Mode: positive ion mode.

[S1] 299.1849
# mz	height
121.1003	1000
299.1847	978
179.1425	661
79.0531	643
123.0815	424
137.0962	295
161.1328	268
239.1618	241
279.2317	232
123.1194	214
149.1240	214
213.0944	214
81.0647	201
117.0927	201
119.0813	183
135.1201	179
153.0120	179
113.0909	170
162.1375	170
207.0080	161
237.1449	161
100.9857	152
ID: Ion formula probably C16H27O5+. Eluted at 3.2 min.

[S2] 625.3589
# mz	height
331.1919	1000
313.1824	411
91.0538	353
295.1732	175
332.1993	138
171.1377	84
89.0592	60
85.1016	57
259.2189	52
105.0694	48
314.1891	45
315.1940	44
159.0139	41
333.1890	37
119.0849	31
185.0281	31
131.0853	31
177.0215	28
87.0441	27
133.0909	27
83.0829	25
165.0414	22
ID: Ion formula probably C34H57O6S2+. Class: Benzene and substituted derivatives. Eluted at 3.5 min.
Chance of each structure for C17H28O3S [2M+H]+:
4-undecylbenzenesulfonic acid, CCCCCCCCCCCc1ccc(S(=O)(=O)O)cc1 0.30
other 0.70
Peaks:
85.1016: C6H13+
91.0538: C7H7+
105.0694: C8H9+
171.1377: C10H19O2+
295.1732: C17H27O2S+
313.1824: C17H29O3S+
315.1940: C20H27O3+
332.1993: C20H28O4+•

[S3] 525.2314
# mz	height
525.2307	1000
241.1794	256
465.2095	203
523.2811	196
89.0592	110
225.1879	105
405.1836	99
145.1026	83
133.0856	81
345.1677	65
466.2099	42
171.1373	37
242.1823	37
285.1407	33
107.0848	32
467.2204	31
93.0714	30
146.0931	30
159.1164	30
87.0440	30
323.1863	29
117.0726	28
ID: Ion formula probably C24H38NaO11+. Eluted at 3.3 min.
Peaks:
87.0440: C4H7O2+
89.0592: C4H9O2+
107.0848: C8H11+
133.0856: C6H13O3+
159.1164: C12H15+
171.1373: C10H19O2+
241.1794: C14H25O3+
323.1863: C18H27O5+
345.1677: C18H26NaO5+
465.2095: C22H34NaO9+ loss of C2H4O2
525.2307: precursor

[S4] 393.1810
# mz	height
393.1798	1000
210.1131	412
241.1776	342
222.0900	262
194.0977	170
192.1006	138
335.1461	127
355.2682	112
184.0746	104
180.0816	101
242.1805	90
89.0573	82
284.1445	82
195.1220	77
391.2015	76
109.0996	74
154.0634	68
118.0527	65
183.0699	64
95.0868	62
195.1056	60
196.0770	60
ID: C23H25N2O4+; most likely C23H24N2O4 as [M+H]+. No structure assigned. Eluted at 3.3 min.

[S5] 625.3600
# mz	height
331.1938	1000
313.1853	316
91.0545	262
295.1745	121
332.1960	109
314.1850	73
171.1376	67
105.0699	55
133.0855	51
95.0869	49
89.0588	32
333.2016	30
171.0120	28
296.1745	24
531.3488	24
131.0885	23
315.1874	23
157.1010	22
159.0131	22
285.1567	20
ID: Ion formula probably C34H57O6S2+. Class: Benzene and substituted derivatives. Eluted at 3.5 min.
Chance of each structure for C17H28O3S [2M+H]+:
4-undecylbenzenesulfonic acid, CCCCCCCCCCCc1ccc(S(=O)(=O)O)cc1 0.30
other 0.70
Peaks:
91.0545: C7H7+
105.0699: C8H9+
171.1376: C10H19O2+
313.1853: C17H29O3S+
331.1938: C17H31O4S+

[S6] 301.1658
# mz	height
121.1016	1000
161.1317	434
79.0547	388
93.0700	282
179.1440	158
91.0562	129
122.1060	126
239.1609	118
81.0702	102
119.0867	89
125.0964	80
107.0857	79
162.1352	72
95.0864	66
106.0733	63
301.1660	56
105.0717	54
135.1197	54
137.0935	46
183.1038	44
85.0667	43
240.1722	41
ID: C15H25O6+; most likely C15H24O6 as [M+H]+. No structure assigned. Eluted at 3.2 min.
Peaks:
79.0547: C6H7+
81.0702: C6H9+
93.0700: C7H9+
95.0864: C7H11+
107.0857: C8H11+
121.1016: C9H13+
125.0964: C8H13O+
161.1317: C12H17+
179.1440: C12H19O+
301.1660: precursor

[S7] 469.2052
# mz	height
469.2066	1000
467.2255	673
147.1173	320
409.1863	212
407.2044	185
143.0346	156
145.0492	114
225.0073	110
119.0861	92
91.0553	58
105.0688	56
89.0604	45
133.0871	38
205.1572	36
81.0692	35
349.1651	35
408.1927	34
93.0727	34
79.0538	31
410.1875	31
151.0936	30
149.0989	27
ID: C21H34NaO10+; most likely C21H34O10 as [M+Na]+. No structure assigned. A better scan would help confirm this. Eluted at 3.3 min.
Peaks:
79.0538: C6H7+
81.0692: C6H9+
89.0604: C4H9O2+
91.0553: C7H7+
119.0861: C9H11+
143.0346: C6H7O4+
145.0492: C6H9O4+
147.1173: C11H15+
205.1572: C12H22NaO+
349.1651: C19H25O6+
407.2044: C20H32NaO7+ loss of CH2O3
409.1863: C21H29O8+ loss of H5NaO2
469.2066: precursor

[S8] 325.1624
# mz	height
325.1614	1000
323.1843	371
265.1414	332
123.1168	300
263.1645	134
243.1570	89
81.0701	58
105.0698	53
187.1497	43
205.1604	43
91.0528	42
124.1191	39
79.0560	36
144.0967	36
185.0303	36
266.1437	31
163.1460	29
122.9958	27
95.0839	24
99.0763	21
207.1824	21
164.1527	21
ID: C15H26NaO6+; most likely C15H26O6 as [M+Na]+. No structure assigned. Eluted at 3.5 min.
Chance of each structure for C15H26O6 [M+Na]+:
2,2-bis(acetyloxymethyl)heptyl acetate, CCCCCC(COC(C)=O)(COC(C)=O)COC(C)=O 0.08
(3,6-diacetyloxy-2,4-dimethylheptyl) acetate, CC(=O)OCC(C)C(OC(C)=O)C(C)CC(C)OC(C)=O 0.08
other 0.84
Peaks:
81.0701: C6H9+
105.0698: C8H9+
123.1168: C9H15+
243.1570: C11H24NaO4+ loss of C4H2O2
265.1414: C13H22NaO4+ loss of C2H4O2
325.1614: precursor

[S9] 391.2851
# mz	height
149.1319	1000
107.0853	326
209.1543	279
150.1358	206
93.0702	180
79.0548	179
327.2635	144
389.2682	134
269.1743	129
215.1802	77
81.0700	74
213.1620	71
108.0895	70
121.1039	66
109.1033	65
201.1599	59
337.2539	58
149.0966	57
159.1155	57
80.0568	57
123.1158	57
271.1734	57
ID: Ion formula probably C24H39O4+. Eluted at 3.5 min.
Peaks:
79.0548: C6H7+
81.0700: C6H9+
93.0702: C7H9+
107.0853: C8H11+
123.1158: C9H15+
149.0966: C10H13O+
149.1319: C11H17+
209.1543: C13H21O2+
215.1802: C16H23+
269.1743: C15H25O4+
337.2539: C24H33O+ loss of 3 H2O

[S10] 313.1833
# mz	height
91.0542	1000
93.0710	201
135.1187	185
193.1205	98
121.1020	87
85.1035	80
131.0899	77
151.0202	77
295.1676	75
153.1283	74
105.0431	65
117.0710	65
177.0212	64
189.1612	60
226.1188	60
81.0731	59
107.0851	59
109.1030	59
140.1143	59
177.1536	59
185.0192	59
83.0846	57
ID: C17H29O3S+; most likely C17H28O3S as [M+H]+. No structure assigned. Eluted at 3.5 min.
Peaks:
83.0846: C6H11+
91.0542: C7H7+
93.0710: C7H9+
107.0851: C8H11+
117.0710: C9H9+
121.1020: C9H13+
131.0899: C7H15S+
151.0202: C8H7OS+
153.1283: C10H17O+

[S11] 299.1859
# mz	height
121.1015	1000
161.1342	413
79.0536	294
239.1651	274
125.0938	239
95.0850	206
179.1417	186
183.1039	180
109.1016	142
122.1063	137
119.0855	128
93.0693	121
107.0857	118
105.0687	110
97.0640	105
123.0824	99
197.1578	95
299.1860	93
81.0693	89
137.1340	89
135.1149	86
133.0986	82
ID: C16H27O5+; most likely C16H26O5 as [M+H]+. No structure assigned. Eluted at 3.2 min.
Peaks:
79.0536: C6H7+
81.0693: C6H9+
93.0693: C7H9+
95.0850: C7H11+
97.0640: C6H9O+
107.0857: C8H11+
109.1016: C8H13+
119.0855: C9H11+
121.1015: C9H13+
239.1651: C14H23O3+ loss of C2H4O2
299.1860: precursor

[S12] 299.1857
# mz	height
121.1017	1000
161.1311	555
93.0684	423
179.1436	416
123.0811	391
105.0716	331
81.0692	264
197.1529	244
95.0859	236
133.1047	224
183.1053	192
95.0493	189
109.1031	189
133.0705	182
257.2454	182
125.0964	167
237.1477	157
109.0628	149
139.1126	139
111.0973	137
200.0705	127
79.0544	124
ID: C16H27O5+; most likely C16H26O5 as [M+H]+. No structure assigned. Eluted at 3.2 min.
Peaks:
79.0544: C6H7+
81.0692: C6H9+
95.0493: C6H7O+
95.0859: C7H11+
121.1017: C9H13+
123.0811: C8H11O+
125.0964: C8H13O+
139.1126: C9H15O+
179.1436: C12H19O+
197.1529: C12H21O2+
237.1477: C14H21O3+ loss of C2H6O2

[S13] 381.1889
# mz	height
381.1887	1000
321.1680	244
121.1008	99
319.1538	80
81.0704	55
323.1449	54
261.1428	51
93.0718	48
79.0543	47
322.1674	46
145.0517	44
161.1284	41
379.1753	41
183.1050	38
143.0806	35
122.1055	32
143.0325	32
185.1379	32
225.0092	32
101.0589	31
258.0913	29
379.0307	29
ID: Ion formula probably C18H30NaO7+. Eluted at 3.2 min.
Peaks:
79.0543: C6H7+
81.0704: C6H9+
101.0589: C5H9O2+
121.1008: C9H13+
143.0325: C4H8NaO4+
321.1680: C16H26NaO5+ loss of C2H4O2
323.1449: C15H24NaO6+ loss of C3H6O
381.1887: precursor

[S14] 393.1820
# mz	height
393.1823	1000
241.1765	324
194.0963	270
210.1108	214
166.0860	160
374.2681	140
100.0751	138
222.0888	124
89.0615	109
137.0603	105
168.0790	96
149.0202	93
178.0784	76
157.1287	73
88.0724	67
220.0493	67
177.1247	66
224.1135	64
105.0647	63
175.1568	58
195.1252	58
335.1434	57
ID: C23H25N2O4+; most likely C23H24N2O4 as [M+H]+. No structure assigned. Eluted at 3.2 min.

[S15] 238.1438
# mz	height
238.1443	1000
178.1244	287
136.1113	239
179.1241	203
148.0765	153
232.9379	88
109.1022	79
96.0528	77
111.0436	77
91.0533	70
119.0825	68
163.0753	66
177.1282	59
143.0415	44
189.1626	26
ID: C13H20NO3+; most likely C13H19NO3 as [M+H]+. No structure assigned. Eluted at 3.3 min.

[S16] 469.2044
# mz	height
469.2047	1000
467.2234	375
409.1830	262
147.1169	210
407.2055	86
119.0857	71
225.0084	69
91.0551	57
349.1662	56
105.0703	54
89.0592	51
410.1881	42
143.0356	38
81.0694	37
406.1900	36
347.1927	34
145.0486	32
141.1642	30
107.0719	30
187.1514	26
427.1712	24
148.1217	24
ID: C21H34NaO10+; most likely C21H34O10 as [M+Na]+. No structure assigned. A better scan would help confirm this. Eluted at 3.3 min.
Peaks:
81.0694: C6H9+
89.0592: C4H9O2+
91.0551: C7H7+
105.0703: C8H9+
119.0857: C9H11+
141.1642: C10H21+
145.0486: C6H9O4+
147.1169: C11H15+
349.1662: C19H25O6+
407.2055: C20H32NaO7+ loss of CH2O3
409.1830: C19H30NaO8+ loss of C2H4O2
469.2047: precursor

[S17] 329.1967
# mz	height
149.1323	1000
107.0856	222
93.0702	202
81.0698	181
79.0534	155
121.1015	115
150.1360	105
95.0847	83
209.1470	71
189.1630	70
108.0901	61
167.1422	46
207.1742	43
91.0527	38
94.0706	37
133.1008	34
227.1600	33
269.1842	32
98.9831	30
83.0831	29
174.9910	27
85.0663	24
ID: C17H29O6+; most likely C17H28O6 as [M+H]+. No structure assigned. Eluted at 3.5 min.
Peaks:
79.0534: C6H7+
81.0698: C6H9+
93.0702: C7H9+
95.0847: C7H11+
107.0856: C8H11+
121.1015: C9H13+
149.1323: C11H17+
167.1422: C11H19O+
189.1630: C14H21+
207.1742: C14H23O+

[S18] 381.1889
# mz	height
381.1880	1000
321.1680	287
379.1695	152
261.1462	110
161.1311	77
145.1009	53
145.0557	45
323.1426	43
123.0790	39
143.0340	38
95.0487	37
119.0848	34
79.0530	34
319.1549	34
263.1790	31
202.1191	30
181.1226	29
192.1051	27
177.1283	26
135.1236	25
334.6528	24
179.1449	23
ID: C18H30NaO7+; most likely C18H30O7 as [M+Na]+. No structure assigned. A better scan would help confirm this. Eluted at 3.2 min.
Chance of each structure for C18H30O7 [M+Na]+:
2-[6-(2,4-diacetyloxybutyl)-3-methyloxan-2-yl]ethyl acetate, CC(=O)OCCC(CC1CCC(C)C(CCOC(C)=O)O1)OC(C)=O 0.14
other 0.86
Peaks:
95.0487: C6H7O+
119.0848: C9H11+
123.0790: C6H12NaO+
143.0340: C6H7O4+
145.1009: C11H13+
177.1283: C12H17O+
181.1226: C11H17O2+
261.1462: C14H22NaO3+
321.1680: C16H26NaO5+ loss of C2H4O2
381.1880: precursor

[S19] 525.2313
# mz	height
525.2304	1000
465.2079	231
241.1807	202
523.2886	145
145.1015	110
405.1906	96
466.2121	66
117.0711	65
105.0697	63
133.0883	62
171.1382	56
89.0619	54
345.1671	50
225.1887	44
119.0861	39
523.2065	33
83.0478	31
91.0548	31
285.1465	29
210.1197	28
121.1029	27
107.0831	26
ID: C24H38NaO11+; most likely C24H38O11 as [M+Na]+. No structure assigned. Eluted at 3.3 min.
Peaks:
83.0478: C3H8NaO+
91.0548: C7H7+
105.0697: C8H9+
119.0861: C9H11+
145.1015: C11H13+
171.1382: C10H19O2+
241.1807: C14H25O3+
285.1465: C16H22NaO3+
345.1671: C18H26NaO5+
465.2079: C22H34NaO9+ loss of C2H4O2
525.2304: precursor

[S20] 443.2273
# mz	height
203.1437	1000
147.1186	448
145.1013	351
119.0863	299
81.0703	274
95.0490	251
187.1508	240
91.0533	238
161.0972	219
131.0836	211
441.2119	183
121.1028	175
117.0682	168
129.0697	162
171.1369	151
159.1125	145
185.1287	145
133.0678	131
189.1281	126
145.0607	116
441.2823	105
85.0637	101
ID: Ion formula probably C22H35O9+. Eluted at 3.3 min.
Peaks:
81.0703: C6H9+
91.0533: C7H7+
95.0490: C6H7O+
119.0863: C9H11+
129.0697: C10H9+
145.1013: C11H13+
161.0972: C11H13O+
171.1369: C10H19O2+
189.1281: C13H17O+
203.1437: C14H19O+

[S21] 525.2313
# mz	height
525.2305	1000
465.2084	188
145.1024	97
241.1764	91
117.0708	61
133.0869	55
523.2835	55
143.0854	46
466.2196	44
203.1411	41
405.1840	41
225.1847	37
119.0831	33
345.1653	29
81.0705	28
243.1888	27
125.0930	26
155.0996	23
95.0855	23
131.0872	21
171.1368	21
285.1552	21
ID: Ion formula probably C24H38NaO11+. Eluted at 3.2 min.
Peaks:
81.0705: C6H9+
95.0855: C7H11+
117.0708: C9H9+
125.0930: C6H14NaO+
133.0869: C6H13O3+
143.0854: C11H11+
203.1411: C12H20NaO+
225.1847: C14H25O2+
241.1764: C12H26NaO3+
285.1552: C11H25O8+
345.1653: C18H26NaO5+
465.2084: C22H34NaO9+ loss of C2H4O2
525.2305: precursor

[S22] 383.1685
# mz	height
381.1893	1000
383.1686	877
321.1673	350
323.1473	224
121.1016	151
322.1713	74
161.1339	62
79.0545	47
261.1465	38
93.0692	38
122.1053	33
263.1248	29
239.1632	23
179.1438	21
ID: C17H28NaO8+; most likely C17H28O8 as [M+Na]+. No structure assigned. Eluted at 3.2 min.

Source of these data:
Species: Homo sapiens
Mass spectrometer: maXis
Study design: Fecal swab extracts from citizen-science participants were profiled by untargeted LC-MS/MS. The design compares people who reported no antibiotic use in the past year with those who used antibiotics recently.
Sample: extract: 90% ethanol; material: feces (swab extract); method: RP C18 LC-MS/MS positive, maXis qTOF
Dataset: AMG 500 antibiotics 09222016
Tags: Fecal, American Gut, antibiotic
